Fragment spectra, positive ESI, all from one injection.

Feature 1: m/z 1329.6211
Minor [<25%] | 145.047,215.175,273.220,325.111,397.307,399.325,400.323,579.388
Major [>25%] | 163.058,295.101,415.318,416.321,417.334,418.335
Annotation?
Ion formula probably C61H101O31+. Confidence 0.53. Retention 3.4 min.
Assigned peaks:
- 145.047 C6H9O4+
- 163.058 C6H11O5+
- 215.175 C16H23+
- 273.220 C19H29O+
- 295.101 C11H19O9+
- 325.111 C12H21O10+
- 397.307 C27H41O2+
- 399.325 C27H43O2+
- 415.318 C27H43O3+
- 417.334 C27H45O3+

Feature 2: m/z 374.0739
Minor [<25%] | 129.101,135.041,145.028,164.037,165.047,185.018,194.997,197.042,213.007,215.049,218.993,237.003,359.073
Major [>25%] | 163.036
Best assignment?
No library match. Ranked ion formulas (unconfirmed): C13H17N3O8P+ (score 0.16, explains 87%). Retention 2.1 min.

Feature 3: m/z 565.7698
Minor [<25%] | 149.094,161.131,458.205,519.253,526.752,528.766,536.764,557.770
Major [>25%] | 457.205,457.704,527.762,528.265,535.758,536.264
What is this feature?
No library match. No formula scored well. Neutral losses: CH2O to 535.758. Retention 3.2 min.

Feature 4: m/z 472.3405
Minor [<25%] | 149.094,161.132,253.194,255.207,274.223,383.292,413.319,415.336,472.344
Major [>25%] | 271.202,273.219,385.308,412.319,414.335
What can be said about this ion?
The ion is C29H46NO4+. Likely class: Steroids and steroid derivatives. A better scan would help confirm this. Confidence 0.97. Retention 3.4 min.
Assigned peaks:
- 149.094 C10H13O+
- 161.132 C12H17+
- 253.194 C19H25+
- 255.207 C19H27+
- 271.202 C19H27O+
- 273.219 C19H29O+ (C10H17NO3 lost)
- 383.292 C26H39O2+ (C3H7NO2 lost)
- 385.308 C26H41O2+ (C3H5NO2 lost)
- 412.319 C27H42NO2+ (C2H4O2 lost)
- 414.335 C27H44NO2+ (C2H2O2 lost)

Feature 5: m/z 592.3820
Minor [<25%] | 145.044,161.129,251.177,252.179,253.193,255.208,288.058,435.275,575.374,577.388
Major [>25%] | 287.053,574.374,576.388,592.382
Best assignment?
Ion formula probably C33H54NO8+. Likely class: Steroids and steroid derivatives. Confidence 0.67. Retention 3.0 min.
Assigned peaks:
- 251.177 C19H23+
- 252.179 C11H26NO5+
- 253.193 C19H25+
- 255.208 C19H27+
- 287.053 C15H11O6+
- 574.374 C33H52NO7+ (H2O lost)
- 592.382 C33H54NO8+ precursor

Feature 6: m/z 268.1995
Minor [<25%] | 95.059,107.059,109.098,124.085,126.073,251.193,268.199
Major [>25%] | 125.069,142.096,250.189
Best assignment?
Tentatively CCCCCCCC(=O)NC(CO)Cc1cnc[nH]1 (C14H25N3O2, [M+H]+). Confidence 0.62. Retention 2.8 min.
Chance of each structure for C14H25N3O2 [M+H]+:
- 62% CCCCCCCC(=O)NC(CO)Cc1cnc[nH]1
- 38% not listed
Assigned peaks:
- 95.059 C5H7N2+ (C9H19NO2 lost)
- 107.059 C6H7N2+ (C8H19NO2 lost)
- 124.085 C6H10N3+ (C8H16O2 lost)
- 125.069 C6H9N2O+ (C8H17NO lost)
- 142.096 C6H12N3O+ (C8H14O lost)
- 250.189 C14H24N3O+ (H2O lost)
- 268.199 C14H26N3O2+ precursor

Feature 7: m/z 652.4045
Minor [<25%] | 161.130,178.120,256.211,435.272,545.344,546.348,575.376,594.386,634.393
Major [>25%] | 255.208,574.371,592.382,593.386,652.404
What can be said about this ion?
C35H58NO10+; most likely C35H57NO10 as [M+H]+. No structure assigned. Confidence 0.87. Retention 3.2 min.
Chance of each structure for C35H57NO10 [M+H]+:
- 21% CC(=O)OC1CC(CO)CNC12OC1CC3C4CCC5CC(OC6OC(CO)C(O)C(O)C6O)CCC5(C)C4CCC3(C)C1C2C (in silico)
- 79% not listed
Assigned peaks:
- 161.130 C12H17+
- 178.120 C11H16NO+
- 255.208 C19H27+
- 435.272 C25H39O6+
- 545.344 C32H49O7+ (C3H9NO3 lost)
- 574.371 C33H52NO7+ (C2H6O3 lost)
- 592.382 C33H54NO8+ (C2H4O2 lost)
- 634.393 C35H56NO9+ (H2O lost)
- 652.404 C35H58NO10+ precursor

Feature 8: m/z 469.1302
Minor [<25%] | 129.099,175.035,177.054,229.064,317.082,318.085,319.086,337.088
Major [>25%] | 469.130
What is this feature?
[M+Na]+ of C19H26O12; probably Gaultherin, COC(=O)c1ccccc1OC1OC(COC2OCC(O)C(O)C2O)C(O)C(O)C1O or a near isomer. Likely class: Organooxygen compounds. Confidence 0.89. Retention 2.4 min.
Chance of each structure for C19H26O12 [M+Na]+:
- 40% Gaultherin, COC(=O)c1ccccc1OC1OC(COC2OCC(O)C(O)C2O)C(O)C(O)C1O
- 60% not listed
Assigned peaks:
- 175.035 C8H8NaO3+
- 177.054 C10H9O3+
- 469.130 C19H26NaO12+ precursor

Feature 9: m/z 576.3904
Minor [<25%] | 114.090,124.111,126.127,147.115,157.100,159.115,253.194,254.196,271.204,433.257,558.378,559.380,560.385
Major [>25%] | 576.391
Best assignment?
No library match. Ranked ion formulas (unconfirmed): C33H54NO7+ (score 0.86, explains 95%). Under C33H54NO7+: peaks explained: 558.378 C33H52NO6+, 433.257 C25H37O6+, 271.204 C19H27O+, 253.194 C19H25+, 159.115 C12H15+, 157.100 C12H13+, 147.115 C11H15+, 126.127 C8H16N+, 124.111 C8H14N+, 114.090 C6H12NO+. Neutral losses: H2O to 558.378. Retention 3.4 min.

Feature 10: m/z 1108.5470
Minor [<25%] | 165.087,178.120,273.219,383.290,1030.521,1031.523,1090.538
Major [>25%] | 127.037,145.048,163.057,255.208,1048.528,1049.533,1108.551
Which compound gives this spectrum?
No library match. No formula scored well. Neutral losses: H2O to 1090.538. Retention 3.2 min.

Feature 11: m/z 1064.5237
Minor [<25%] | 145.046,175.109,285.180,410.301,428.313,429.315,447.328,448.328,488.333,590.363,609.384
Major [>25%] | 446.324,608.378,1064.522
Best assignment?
C50H82NO23+; most likely C50H81NO23 as [M+H]+. No structure assigned. Likely class: Steroids and steroid derivatives. Confidence 0.81. Retention 3.1 min.
Assigned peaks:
- 175.109 C12H15O+
- 285.180 C19H25O2+
- 410.301 C27H40NO2+
- 428.313 C27H42NO3+
- 446.324 C27H44NO4+
- 488.333 C29H46NO5+
- 608.378 C33H54NO9+
- 1064.522 C50H82NO23+ precursor

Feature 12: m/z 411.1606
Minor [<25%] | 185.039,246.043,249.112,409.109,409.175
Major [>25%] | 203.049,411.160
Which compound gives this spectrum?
C18H28NaO9+; most likely C18H28O9 as [M+Na]+. No structure assigned. A better scan would help confirm this. Confidence 0.90. Retention 2.2 min.
Assigned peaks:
- 185.039 C6H10NaO5+
- 249.112 C14H17O4+ (C4H11NaO5 lost)
- 411.160 C18H28NaO9+ precursor

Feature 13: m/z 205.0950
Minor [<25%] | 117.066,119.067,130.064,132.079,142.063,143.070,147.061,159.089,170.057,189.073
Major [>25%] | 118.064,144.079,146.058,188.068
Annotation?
Likely Tryptophan, NC(Cc1c[nH]c2ccccc12)C(=O)O (C11H12N2O2, [M+H]+). Likely class: Indoles and derivatives. Confidence 0.82. Retention 0.6 min.
Chance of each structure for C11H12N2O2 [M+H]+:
- 82% Tryptophan, NC(Cc1c[nH]c2ccccc12)C(=O)O
- 18% not listed
Assigned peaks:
- 117.066 C4H9N2O2+ (C7H4 lost)
- 118.064 C8H8N+ (*c1c[nH]c2ccccc12)
- 130.064 C9H8N+ indolylmethyl (quinolinium)
- 132.079 C9H10N+ (*Cc1c[nH]c2ccccc12)
- 142.063 C10H8N+ (CH5NO2 lost)
- 144.079 C10H10N+ (CH3NO2 lost)
- 146.058 C9H8NO+ (C2H5NO lost)
- 159.089 C10H11N2+ tryptophan immonium
- 170.057 C11H8NO+ (H2O + NH3 lost)
- 188.068 C11H10NO2+ (NH3 lost)

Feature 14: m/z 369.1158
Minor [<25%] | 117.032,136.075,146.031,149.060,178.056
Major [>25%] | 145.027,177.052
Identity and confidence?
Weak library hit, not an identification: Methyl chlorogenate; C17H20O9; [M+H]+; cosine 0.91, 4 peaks. No formula scored well. Retention 2.5 min.

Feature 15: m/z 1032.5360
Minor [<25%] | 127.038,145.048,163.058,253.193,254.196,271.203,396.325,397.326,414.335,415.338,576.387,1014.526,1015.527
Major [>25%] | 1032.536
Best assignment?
[M+H]+ of C50H81NO21; probably Dehydrotomatine, CC1CCC2(NC1)OC1CC3C4CC=C5CC(OC6OC(CO)C(OC7OC(CO)C(O)C(OC8OCC(O)C(O)C8O)C7OC7OC(CO)C(O)C(O)C7O)C(O)C6O)CCC5(C)C4CCC3(C)C1C2C or a near isomer. Likely class: Steroids and steroid derivatives. Confidence 0.76. Retention 3.4 min.
Chance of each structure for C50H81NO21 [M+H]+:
- 44% Dehydrotomatine, CC1CCC2(NC1)OC1CC3C4CC=C5CC(OC6OC(CO)C(OC7OC(CO)C(O)C(OC8OCC(O)C(O)C8O)C7OC7OC(CO)C(O)C(O)C7O)C(O)C6O)CCC5(C)C4CCC3(C)C1C2C
- 56% not listed
Assigned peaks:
- 127.038 C6H7O3+
- 145.048 C6H9O4+
- 163.058 C6H11O5+
- 253.193 C19H25+
- 271.203 C19H27O+
- 396.325 C27H42NO+
- 414.335 C27H44NO2+
- 576.387 C33H54NO7+
- 1014.526 C50H80NO20+ (H2O lost)
- 1032.536 C50H82NO21+ precursor

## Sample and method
Source: Solanum lycopersicum
MS platform: maXis
Method: maXis QTOF, C18, positive mode
Data set: 3D Nightshade MaXis
Tags: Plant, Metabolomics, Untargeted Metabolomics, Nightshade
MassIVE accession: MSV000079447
